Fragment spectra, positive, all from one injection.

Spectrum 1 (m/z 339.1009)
95.087/13%
100.021/35% <C4H6NS+>
104.999/20%
109.101/16% <C8H13+>
110.096/21% <C7H12N+>
120.081/61% <C8H10N+>
128.026/14%
128.071/11% <C6H10NO2+>
136.077/11%
137.077/12%
146.028/100% <C5H8NO2S+>
175.094/16%
193.056/13% <C10H11NOS+•>
200.209/10%
206.060/13% <C14H8NO+>
218.109/16%
221.032/13% <C10H7NO5+•>
230.967/13%
249.074/11%
264.095/22%
267.092/17% <C13H17NO3S+•>
293.095/18% <C14H17N2O3S+ (CH2O2 lost)>
Ion C15H19N2O5S+, likely [M+H]+ of C15H18N2O5S; structure open. A better scan would help confirm this. (p = 0.74). Retention 3.0 min.

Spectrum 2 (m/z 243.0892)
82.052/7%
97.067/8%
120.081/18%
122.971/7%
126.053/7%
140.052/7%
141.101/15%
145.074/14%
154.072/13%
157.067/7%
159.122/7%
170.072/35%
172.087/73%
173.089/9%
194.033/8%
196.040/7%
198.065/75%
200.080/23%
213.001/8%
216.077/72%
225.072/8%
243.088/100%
The ion is C12H11N4O2+. A better scan would help confirm this. Retention 3.0 min.

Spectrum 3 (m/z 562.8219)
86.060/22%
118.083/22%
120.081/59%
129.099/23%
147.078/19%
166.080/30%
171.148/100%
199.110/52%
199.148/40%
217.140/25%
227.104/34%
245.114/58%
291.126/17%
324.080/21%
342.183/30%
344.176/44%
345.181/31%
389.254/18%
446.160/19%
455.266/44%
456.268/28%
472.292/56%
Small ions: 120.081 C8H10N+, 86.060 C4H8NO+. Commonly read as 120.081 (phenylalanine immonium), though other structures fit. Formula: undetermined. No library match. Retention 3.1 min.

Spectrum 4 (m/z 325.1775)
106.992/10%
112.007/8%
113.058/9%
114.052/11%
116.068/13%
124.113/9%
126.054/12% <C6H8NO2+>
127.060/8%
139.102/9%
140.069/15%
164.109/17%
181.130/8%
182.118/100% <C10H16NO2+>
183.122/23%
184.123/7%
196.117/7%
213.128/10% <C15H17O+>
217.086/8% <C13H13O3+>
218.857/7%
236.139/7%
255.908/7%
267.121/9% <C14H19O5+ (C2H6N2 lost)>
Ion formula probably C16H25N2O5+. A better scan would help confirm this. (p = 0.74). Retention 3.2 min.

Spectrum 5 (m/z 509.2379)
116.033/12%
136.115/12%
138.054/40% <C7H8NO2+>
144.103/12%
154.084/11% <C6H13NNaO2+>
199.176/12%
245.117/13% <C15H17O3+>
257.867/12%
264.140/17%
280.105/16% <C14H15N3NaO2+>
299.103/21%
305.942/13%
335.144/13% <C14H22N3NaO5+•>
336.113/11%
339.399/13%
340.144/12% <C22H18N3O+>
396.148/19%
411.098/16%
412.184/68% <C20H27N3NaO5+ (C5H7NO lost)>
413.191/22% <C20H28N3NaO5+•>
448.208/15%
509.239/100% <C25H34N4NaO6+ precursor>
Ion formula probably C25H34N4NaO6+. This ion alone may not settle the call. (p = 0.72). Retention 3.3 min.

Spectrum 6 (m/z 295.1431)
80.949/7%
84.081/7% <C5H10N+>
84.959/6%
91.055/8% <C7H7+>
94.054/8%
97.067/7%
103.055/12%
106.064/6%
110.072/13%
113.035/6% <C4H5N2O2+>
115.963/6%
120.080/100% <C8H10N+>
121.083/9%
190.955/8%
196.903/7%
216.943/6%
222.128/12% <C16H16N+ (C2H3NO2 lost)>
230.141/8%
233.090/8%
236.992/6%
261.086/8%
295.142/7% <C18H19N2O2+ precursor>
Ion C18H19N2O2+, likely [M+H]+ of C18H18N2O2; structure open. A better scan would help confirm this. (p = 0.72). Retention 3.4 min.

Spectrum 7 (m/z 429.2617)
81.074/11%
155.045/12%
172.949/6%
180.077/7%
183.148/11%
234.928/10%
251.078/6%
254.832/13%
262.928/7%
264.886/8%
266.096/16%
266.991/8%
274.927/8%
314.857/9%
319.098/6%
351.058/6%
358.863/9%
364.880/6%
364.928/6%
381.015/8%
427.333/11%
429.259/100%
Ion formula probably C24H38NaO5+. A better scan would help confirm this. Retention 4.4 min.

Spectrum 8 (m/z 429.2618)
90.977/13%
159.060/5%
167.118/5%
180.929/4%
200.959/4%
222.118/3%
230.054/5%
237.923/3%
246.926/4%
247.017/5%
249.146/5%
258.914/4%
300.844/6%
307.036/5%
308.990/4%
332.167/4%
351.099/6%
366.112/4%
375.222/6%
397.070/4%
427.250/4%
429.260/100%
The ion is C24H38NaO5+. A better scan would help confirm this. Retention 4.4 min.

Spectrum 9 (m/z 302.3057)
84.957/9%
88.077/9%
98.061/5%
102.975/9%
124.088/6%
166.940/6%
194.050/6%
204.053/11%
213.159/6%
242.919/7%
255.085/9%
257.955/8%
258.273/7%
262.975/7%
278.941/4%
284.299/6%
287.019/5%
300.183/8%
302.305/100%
Ion formula probably C18H40NO2+. Retention 5.1 min.

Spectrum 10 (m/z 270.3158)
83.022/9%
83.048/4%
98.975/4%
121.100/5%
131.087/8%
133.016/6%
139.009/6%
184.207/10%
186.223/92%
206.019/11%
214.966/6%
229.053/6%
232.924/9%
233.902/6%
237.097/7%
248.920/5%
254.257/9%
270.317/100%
The ion is C18H40N+. Retention 5.2 min.

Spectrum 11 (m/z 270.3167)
84.960/6%
121.086/9%
140.918/7%
143.033/7%
158.188/9%
160.923/4%
173.992/7%
185.213/7%
186.222/100% <C12H28N+ (C6H12 lost)>
187.225/27%
205.033/7%
220.989/8%
226.145/6%
233.876/7%
250.237/8%
270.316/98% <C18H40N+ precursor>
The ion is C18H40N+. A better scan would help confirm this. (p = 0.98). Retention 5.2 min.

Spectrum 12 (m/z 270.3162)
85.102/1%
102.128/4% <C6H16N+>
114.128/1%
157.083/1%
184.205/2% <C12H26N+ (C6H14 lost)>
185.208/1%
186.222/31% <C12H28N+ (C6H12 lost)>
187.224/7%
190.944/1%
193.939/1%
270.315/100% <C18H40N+ precursor>
The ion is C18H40N+. A better scan would help confirm this. (p = 0.97). Retention 5.4 min.

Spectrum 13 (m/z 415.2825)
81.071/2%
93.069/1%
95.088/1%
119.087/2%
127.075/1% <C7H11O2+>
135.085/1%
135.115/1%
147.115/3%
175.150/2%
177.127/1% <C12H17O+>
181.124/2%
195.136/1% <C10H20NaO2+>
209.157/2%
221.154/1% <C14H21O2+>
243.208/1%
247.173/2%
261.185/3% <C17H25O2+>
275.202/2% <C18H27O2+>
339.261/1%
357.280/8% <C24H37O2+ (H3NaO2 lost)>
358.283/4%
415.282/100% <C24H40NaO4+ precursor>
[M+Na]+ of C24H40O4; probably Deoxycholic acid, CC(CCC(=O)O)C1CCC2C3CCC4CC(O)CCC4(C)C3CC(O)C12C or a near isomer. (p = 0.78). Retention 5.9 min.
Chance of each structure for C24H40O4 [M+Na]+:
- Deoxycholic acid, CC(CCC(=O)O)C1CCC2C3CCC4CC(O)CCC4(C)C3CC(O)C12C, p=0.10
- 1beta,3alpha-Dihydroxy-5beta-cholan-24-oic Acid, CC(CCC(=O)O)C1CCC2C3CCC4CC(O)CC(O)C4(C)C3CCC12C, p=0.04
- CC(CCC(=O)O)C1CCC2C3CCC4CC(O)CCC4(CO)C3CCC12C, p=0.04
- Hyodeoxycholic acid, CC(CCC(=O)O)C1CCC2C3CC(O)C4CC(O)CCC4(C)C3CCC12C, p=0.03
- none of these, p=0.79

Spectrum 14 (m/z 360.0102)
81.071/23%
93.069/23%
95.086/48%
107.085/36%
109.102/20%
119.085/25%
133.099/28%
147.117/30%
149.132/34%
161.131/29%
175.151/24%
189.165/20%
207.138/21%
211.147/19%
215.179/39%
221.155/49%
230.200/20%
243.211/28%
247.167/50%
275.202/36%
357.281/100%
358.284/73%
Small ions: 149.132 C11H17+, 147.117 C11H15+, 119.085 C9H11+, 107.085 C8H11+, 95.086 C7H11+, 93.069 C7H9+. Formula: undetermined. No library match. Retention 6.0 min.

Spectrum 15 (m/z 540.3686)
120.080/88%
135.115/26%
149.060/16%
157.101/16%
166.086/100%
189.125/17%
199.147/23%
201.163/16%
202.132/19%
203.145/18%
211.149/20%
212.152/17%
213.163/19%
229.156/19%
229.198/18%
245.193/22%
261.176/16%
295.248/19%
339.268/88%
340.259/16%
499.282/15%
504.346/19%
[M+H]+ of C33H49NO5; probably Phe-DCA, CC(CCC(=O)NC(Cc1ccccc1)C(=O)O)C1CCC2C3CCC4CC(O)CCC4(C)C3CC(O)C12C or a near isomer. Retention 6.2 min.

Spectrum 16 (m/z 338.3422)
79.053/38%
81.070/85% <C6H9+>
83.085/60% <C6H11+>
86.061/19%
93.069/36% <C7H9+>
95.086/90% <C7H11+>
97.065/71% <C6H9O+>
97.101/95% <C7H13+>
100.076/43% <C5H10NO+>
107.086/37% <C8H11+>
109.101/100% <C8H13+>
111.081/38% <C7H11O+>
114.092/49% <C6H12NO+>
121.100/70% <C9H13+>
123.117/28% <C9H15+>
125.097/58% <C8H13O+>
135.117/33% <C10H15+>
139.113/41% <C9H15O+>
149.133/51% <C11H17+>
163.149/21% <C12H19+>
303.307/57%
338.342/52% <C22H44NO+ precursor>
Ion C22H44NO+, likely [M+H]+ of C22H43NO; structure open. Class: Fatty Acyls. (p = 0.95). Retention 6.4 min.

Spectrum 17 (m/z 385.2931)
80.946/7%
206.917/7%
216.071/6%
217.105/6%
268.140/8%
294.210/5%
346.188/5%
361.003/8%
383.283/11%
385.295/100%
Reads as siloxane background ion. A better scan would help confirm this. (p = 0.92). Retention 6.7 min.

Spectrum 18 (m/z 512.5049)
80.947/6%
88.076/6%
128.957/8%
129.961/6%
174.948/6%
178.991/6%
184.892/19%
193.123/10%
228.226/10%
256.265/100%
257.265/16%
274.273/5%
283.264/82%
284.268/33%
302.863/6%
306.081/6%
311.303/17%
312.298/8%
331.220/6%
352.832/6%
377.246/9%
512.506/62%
Ion formula probably C32H66NO3+. Retention 6.8 min.

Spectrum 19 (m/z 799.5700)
90.970/7%
184.075/21%
184.889/11%
200.958/7%
215.111/8%
226.952/32%
241.193/8%
320.864/21%
321.869/9%
336.922/18%
337.255/8%
353.243/9%
355.263/100% <C24H35O2+>
356.270/33% <C24H36O2+•>
357.271/9%
362.957/6%
388.848/14%
392.805/9%
456.853/7%
717.454/6%
727.513/7% <C44H71O8+ (C4H8O lost)>
796.530/6%
Ion formula probably C48H79O9+. A better scan would help confirm this. (p = 0.72). Retention 6.8 min.
Chance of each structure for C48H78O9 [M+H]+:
- CC(CCC(=O)OC1CCC2(C)C(C1)CC(O)C1C2CC(O)C2(C)C(C(C)CCC(=O)O)CCC12)C1CCC2C3C(O)CC4CC(O)CCC4(C)C3CC(O)C12C, p=0.14
- none of these, p=0.86

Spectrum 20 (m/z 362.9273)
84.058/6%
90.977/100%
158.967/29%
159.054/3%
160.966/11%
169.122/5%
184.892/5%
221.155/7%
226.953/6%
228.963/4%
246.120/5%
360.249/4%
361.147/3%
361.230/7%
Reads as inorganic or metal-containing ion. (p = 0.80). Retention 6.9 min.

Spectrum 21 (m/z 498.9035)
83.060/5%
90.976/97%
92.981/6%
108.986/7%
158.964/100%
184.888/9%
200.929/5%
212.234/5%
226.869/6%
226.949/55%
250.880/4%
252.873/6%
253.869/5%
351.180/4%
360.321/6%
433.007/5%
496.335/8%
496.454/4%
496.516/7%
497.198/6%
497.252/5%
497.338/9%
Reads as inorganic or metal-containing ion. (p = 0.80). Retention 6.9 min.

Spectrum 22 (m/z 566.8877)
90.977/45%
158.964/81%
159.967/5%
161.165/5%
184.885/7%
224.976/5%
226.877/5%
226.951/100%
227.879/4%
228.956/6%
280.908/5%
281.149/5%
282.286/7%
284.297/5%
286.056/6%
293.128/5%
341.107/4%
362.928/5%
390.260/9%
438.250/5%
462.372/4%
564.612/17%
Reads as inorganic or metal-containing ion. (p = 0.80). Retention 6.9 min.

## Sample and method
Source: Bacteroides dorei
Instrument: maXis
Study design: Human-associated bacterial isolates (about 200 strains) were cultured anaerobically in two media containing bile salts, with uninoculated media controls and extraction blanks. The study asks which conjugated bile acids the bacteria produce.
Extract: methanol
Strain: Bacteroides dorei 5_1_36/D4
Medium: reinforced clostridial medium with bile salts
Time: 72 h anaerobic incubation
Material: bacterial culture
Method: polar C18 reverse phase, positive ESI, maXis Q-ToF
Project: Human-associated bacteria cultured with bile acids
